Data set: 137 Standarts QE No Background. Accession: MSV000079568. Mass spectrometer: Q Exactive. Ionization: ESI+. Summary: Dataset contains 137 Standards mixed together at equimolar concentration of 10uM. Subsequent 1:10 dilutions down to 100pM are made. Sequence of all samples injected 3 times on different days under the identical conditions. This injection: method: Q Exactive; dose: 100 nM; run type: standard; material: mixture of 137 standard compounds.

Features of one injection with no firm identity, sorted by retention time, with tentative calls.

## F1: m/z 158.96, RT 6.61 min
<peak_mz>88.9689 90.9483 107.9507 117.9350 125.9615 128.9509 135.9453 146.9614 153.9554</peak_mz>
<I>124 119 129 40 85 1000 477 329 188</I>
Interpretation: Reads as inorganic or metal-containing ion.

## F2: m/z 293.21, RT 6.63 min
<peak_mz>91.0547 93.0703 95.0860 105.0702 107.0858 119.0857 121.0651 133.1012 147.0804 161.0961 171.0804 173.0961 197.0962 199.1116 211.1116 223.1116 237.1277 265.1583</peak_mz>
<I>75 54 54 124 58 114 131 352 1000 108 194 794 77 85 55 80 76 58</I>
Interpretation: Fragments with one fitting formula: 133.1012 C10H13+, 119.0857 C9H11+, 107.0858 C8H11+, 105.0702 C8H9+, 95.0860 C7H11+, 93.0703 C7H9+, 91.0547 C7H7+.

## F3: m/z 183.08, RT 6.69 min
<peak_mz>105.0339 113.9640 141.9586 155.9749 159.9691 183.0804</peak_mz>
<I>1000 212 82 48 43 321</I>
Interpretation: Unassigned.
